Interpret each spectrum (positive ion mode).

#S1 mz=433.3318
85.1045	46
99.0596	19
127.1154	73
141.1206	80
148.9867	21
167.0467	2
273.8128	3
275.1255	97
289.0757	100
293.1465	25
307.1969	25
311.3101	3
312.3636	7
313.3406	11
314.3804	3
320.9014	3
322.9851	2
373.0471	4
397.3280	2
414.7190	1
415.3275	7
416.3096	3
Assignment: Ion formula probably C27H45O4+. A better scan would help confirm this. Some main peaks are unassigned, so the spectrum may be mixed. Elutes at 10.7 min.

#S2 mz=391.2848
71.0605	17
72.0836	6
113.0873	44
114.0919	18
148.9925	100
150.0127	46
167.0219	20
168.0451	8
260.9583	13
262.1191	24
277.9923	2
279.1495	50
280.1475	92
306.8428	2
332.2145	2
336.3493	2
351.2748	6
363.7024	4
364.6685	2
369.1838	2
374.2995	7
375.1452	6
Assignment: Ion formula probably C24H39O4+. A better scan would help confirm this. Some main peaks are unassigned, so the spectrum may be mixed. Elutes at 11.4 min.

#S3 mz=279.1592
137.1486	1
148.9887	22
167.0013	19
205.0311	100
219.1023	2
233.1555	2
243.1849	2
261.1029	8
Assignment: Ion formula C16H23O4+; adduct and structure open. A better scan would help confirm this. Some main peaks are unassigned, so the spectrum may be mixed. Elutes at 10.6 min.

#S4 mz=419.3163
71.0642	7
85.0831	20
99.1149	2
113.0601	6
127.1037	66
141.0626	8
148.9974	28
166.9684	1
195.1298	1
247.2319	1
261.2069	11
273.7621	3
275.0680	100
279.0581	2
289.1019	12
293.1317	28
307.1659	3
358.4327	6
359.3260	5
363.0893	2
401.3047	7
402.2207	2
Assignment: Ion formula probably C26H43O4+. Some main peaks are unassigned, so the spectrum may be mixed. Elutes at 10.9 min.

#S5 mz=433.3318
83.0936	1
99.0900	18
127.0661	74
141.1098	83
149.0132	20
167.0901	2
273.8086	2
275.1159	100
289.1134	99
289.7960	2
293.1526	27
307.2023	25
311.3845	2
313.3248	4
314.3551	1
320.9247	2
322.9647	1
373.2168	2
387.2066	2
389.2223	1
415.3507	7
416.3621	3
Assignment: Ion formula probably C27H45O4+. A better scan would help confirm this. Some main peaks are unassigned, so the spectrum may be mixed. Elutes at 10.8 min.

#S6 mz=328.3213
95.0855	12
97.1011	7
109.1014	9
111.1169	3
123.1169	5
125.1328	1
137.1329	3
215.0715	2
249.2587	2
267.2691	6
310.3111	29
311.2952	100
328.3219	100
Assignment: Likely NAE 18:0, CCCCCCCCCCCCCCCCCC(=O)NCCO or a close isomer (C20H41NO2, [M+H]+). Likely class: Organonitrogen compounds. Elutes at 10.9 min.
Assigned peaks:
m/z 328.3219 C20H42NO2+ (precursor)
m/z 311.2952 C20H39O2+ (loss of NH3)
m/z 310.3111 C20H40NO+ (loss of H2O)
m/z 267.2691 C18H35O+ (loss of C2H7NO)
m/z 123.1169 C9H15+
m/z 109.1014 C8H13+
m/z 97.1011 C7H13+
m/z 95.0855 C7H11+
Chance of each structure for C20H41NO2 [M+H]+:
0.70 NAE 18:0, CCCCCCCCCCCCCCCCCC(=O)NCCO
0.30 none of these

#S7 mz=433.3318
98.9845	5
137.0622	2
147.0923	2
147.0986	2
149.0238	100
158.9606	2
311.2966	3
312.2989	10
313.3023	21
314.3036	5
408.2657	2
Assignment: Formula candidates: C27H45O4+ (33% of fragment height). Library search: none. Elutes at 10.7 min.

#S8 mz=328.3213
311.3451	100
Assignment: Ion formula C20H42NO2+; adduct and structure open. A better scan would help confirm this. Some main peaks are unassigned, so the spectrum may be mixed. Elutes at 10.9 min.

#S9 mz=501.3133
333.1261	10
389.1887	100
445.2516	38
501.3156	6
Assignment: Ion C30H46O4P+, likely [M+H]+ of C30H45O4P; structure open. Elutes at 11.3 min.
Assigned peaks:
m/z 501.3156 C30H46O4P+ (precursor)
m/z 445.2516 C26H38O4P+ (loss of C4H8)
m/z 389.1887 C22H30O4P+
m/z 333.1261 C18H22O4P+
Chance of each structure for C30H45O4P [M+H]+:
0.22 CC1c2cc(C(C)(C)C)cc(C(C)(C)C)c2OP(=O)(O)Oc2c1cc(C(C)(C)C)cc2C(C)(C)C
0.06 Cc1c(C(C)(C)C)cc(C(C)(C)C)c2c1-c1c(C)c(C(C)(C)C)cc(C(C)(C)C)c1OP(=O)(O)O2
0.04 CC(C)(C)c1cc2c(c(C(C)(C)C)c1)OP(=O)(O)Oc1c(cc(C(C)(C)C)cc1C(C)(C)C)CC2
0.68 none of these

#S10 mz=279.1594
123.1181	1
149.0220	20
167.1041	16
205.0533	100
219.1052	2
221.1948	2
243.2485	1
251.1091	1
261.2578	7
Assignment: Ion formula C16H23O4+; adduct and structure open. A better scan would help confirm this. Some main peaks are unassigned, so the spectrum may be mixed. Elutes at 10.3 min.

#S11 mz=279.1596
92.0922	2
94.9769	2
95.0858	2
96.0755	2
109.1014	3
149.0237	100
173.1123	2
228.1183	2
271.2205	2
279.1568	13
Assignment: [M+H]+ of C16H22O4; a weak lead is Dibutyl phthalate, CCCCOC(=O)c1ccccc1C(=O)OCCCC or something close to it. Likely class: Benzene and substituted derivatives. Elutes at 10.9 min.
Assigned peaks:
m/z 279.1568 C16H23O4+ (precursor)
m/z 149.0237 C8H5O3+
Chance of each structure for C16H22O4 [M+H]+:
0.52 Dibutyl phthalate, CCCCOC(=O)c1ccccc1C(=O)OCCCC
0.07 Diisobutyl phthalate, CC(C)COC(=O)c1ccccc1C(=O)OCC(C)C
0.05 MEHP, CCCCC(CC)COC(=O)c1ccccc1C(=O)O
0.36 none of these

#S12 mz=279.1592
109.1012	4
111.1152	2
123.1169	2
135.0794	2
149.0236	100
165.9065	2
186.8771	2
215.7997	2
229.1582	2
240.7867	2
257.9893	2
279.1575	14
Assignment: [M+H]+ of C16H22O4; a weak lead is Dibutyl phthalate, CCCCOC(=O)c1ccccc1C(=O)OCCCC or something close to it. Likely class: Benzene and substituted derivatives. Elutes at 10.6 min.
Assigned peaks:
m/z 279.1575 C16H23O4+ (precursor)
m/z 149.0236 C8H5O3+
Chance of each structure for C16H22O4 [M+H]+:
0.51 Dibutyl phthalate, CCCCOC(=O)c1ccccc1C(=O)OCCCC
0.07 Diisobutyl phthalate, CC(C)COC(=O)c1ccccc1C(=O)OCC(C)C
0.05 MEHP, CCCCC(CC)COC(=O)c1ccccc1C(=O)O
0.37 none of these

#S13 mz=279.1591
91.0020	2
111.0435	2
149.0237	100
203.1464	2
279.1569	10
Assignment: Ion C16H23O4+, likely [M+H]+ of C16H22O4; structure open. Likely class: Benzene and substituted derivatives. Elutes at 10.5 min.
Assigned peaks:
m/z 279.1569 C16H23O4+ (precursor)
m/z 149.0237 C8H5O3+
Chance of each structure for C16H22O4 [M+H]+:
0.30 Dibutyl phthalate, CCCCOC(=O)c1ccccc1C(=O)OCCCC
0.04 Octyl hydrogen phthalate, CCCCCCCCOC(=O)c1ccccc1C(=O)O
0.04 Diisobutyl phthalate, CC(C)COC(=O)c1ccccc1C(=O)OCC(C)C
0.62 none of these

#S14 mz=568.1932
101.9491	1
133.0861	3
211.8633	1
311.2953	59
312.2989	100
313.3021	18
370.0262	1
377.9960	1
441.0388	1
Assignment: Reads as siloxane background ion. A better scan would help confirm this. Elutes at 11.2 min.

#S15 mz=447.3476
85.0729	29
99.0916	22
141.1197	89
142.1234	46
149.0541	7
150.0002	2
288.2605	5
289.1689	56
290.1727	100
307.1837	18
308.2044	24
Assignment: By mass alone: 142.1234 C8H16NO+, 99.0916 C5H11N2+. No confident formula. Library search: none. Elutes at 11.1 min.

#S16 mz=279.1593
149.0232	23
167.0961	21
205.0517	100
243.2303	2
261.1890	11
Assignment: Ion formula probably C16H23O4+. Some main peaks are unassigned, so the spectrum may be mixed. Elutes at 10.8 min.

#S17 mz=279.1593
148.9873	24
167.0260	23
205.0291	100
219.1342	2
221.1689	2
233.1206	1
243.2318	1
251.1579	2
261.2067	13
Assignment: Ion formula C16H23O4+; adduct and structure open. A better scan would help confirm this. Some main peaks are unassigned, so the spectrum may be mixed. Elutes at 11.1 min.

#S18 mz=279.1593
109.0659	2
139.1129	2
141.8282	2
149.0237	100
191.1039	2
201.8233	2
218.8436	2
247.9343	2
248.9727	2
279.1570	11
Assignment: [M+H]+ of C16H22O4; a weak lead is Dibutyl phthalate, CCCCOC(=O)c1ccccc1C(=O)OCCCC or something close to it. Likely class: Benzene and substituted derivatives. Elutes at 11.1 min.
Assigned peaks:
m/z 279.1570 C16H23O4+ (precursor)
m/z 149.0237 C8H5O3+
Chance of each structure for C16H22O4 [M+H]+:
0.52 Dibutyl phthalate, CCCCOC(=O)c1ccccc1C(=O)OCCCC
0.07 Diisobutyl phthalate, CC(C)COC(=O)c1ccccc1C(=O)OCC(C)C
0.04 Octyl hydrogen phthalate, CCCCCCCCOC(=O)c1ccccc1C(=O)O
0.37 none of these

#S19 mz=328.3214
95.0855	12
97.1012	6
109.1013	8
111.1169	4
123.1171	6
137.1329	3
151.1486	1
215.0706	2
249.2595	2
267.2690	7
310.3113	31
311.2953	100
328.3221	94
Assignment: Likely NAE 18:0, CCCCCCCCCCCCCCCCCC(=O)NCCO or a close isomer (C20H41NO2, [M+H]+). Likely class: Organonitrogen compounds. Elutes at 10.8 min.
Assigned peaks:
m/z 328.3221 C20H42NO2+ (precursor)
m/z 311.2953 C20H39O2+ (loss of NH3)
m/z 310.3113 C20H40NO+ (loss of H2O)
m/z 267.2690 C18H35O+ (loss of C2H7NO)
m/z 123.1171 C9H15+
m/z 109.1013 C8H13+
m/z 97.1012 C7H13+
m/z 95.0855 C7H11+
Chance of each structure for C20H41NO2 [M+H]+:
0.70 NAE 18:0, CCCCCCCCCCCCCCCCCC(=O)NCCO
0.30 none of these

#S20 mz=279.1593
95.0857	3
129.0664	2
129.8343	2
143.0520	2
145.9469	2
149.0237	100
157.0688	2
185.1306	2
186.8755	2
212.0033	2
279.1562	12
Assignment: [M+H]+ of C16H22O4; a weak lead is Dibutyl phthalate, CCCCOC(=O)c1ccccc1C(=O)OCCCC or something close to it. Likely class: Benzene and substituted derivatives. Elutes at 10.8 min.
Assigned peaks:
m/z 149.0237 C8H5O3+
Chance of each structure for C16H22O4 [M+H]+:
0.52 Dibutyl phthalate, CCCCOC(=O)c1ccccc1C(=O)OCCCC
0.06 Diisobutyl phthalate, CC(C)COC(=O)c1ccccc1C(=O)OCC(C)C
0.05 Octyl hydrogen phthalate, CCCCCCCCOC(=O)c1ccccc1C(=O)O
0.37 none of these

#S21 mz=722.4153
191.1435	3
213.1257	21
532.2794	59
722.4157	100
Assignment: [M+Na]+ of C42H57N3O6; best candidate, uncertain: Antioxidant TH-1790, Cc1cc(C(C)(C)C)c(O)c(C)c1Cn1c(=O)n(Cc2c(C)cc(C(C)(C)C)c(O)c2C)c(=O)n(Cc2c(C)cc(C(C)(C)C)c(O)c2C)c1=O. Likely class: Benzene and substituted derivatives. Elutes at 10.7 min.
Assigned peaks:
m/z 722.4157 C42H57N3NaO6+ (precursor)
m/z 532.2794 C29H39N3NaO5+
m/z 213.1257 C13H18NaO+
m/z 191.1435 C13H19O+
Chance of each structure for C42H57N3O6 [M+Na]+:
0.57 Antioxidant TH-1790, Cc1cc(C(C)(C)C)c(O)c(C)c1Cn1c(=O)n(Cc2c(C)cc(C(C)(C)C)c(O)c2C)c(=O)n(Cc2c(C)cc(C(C)(C)C)c(O)c2C)c1=O
0.04 CCc1cc(Cn2c(=O)n(Cc3cc(CC)c(O)c(C(C)(C)C)c3)c(=O)n(Cc3cc(CC)c(O)c(C(C)(C)C)c3)c2=O)cc(C(C)(C)C)c1O
0.04 CC(C)c1cc(Cn2c(=O)n(Cc3cc(C(C)C)c(O)c(C(C)C)c3)c(=O)n(Cc3cc(C(C)C)c(O)c(C(C)C)c3)c2=O)cc(C(C)C)c1O
0.35 none of these

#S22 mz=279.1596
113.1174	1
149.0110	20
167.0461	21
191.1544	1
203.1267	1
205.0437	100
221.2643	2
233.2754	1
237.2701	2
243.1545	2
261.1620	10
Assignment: Ion formula C16H23O4+; adduct and structure open. A better scan would help confirm this. Some main peaks are unassigned, so the spectrum may be mixed. Elutes at 10.9 min.

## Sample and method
Instrument: LTQ Velos ETD
Sample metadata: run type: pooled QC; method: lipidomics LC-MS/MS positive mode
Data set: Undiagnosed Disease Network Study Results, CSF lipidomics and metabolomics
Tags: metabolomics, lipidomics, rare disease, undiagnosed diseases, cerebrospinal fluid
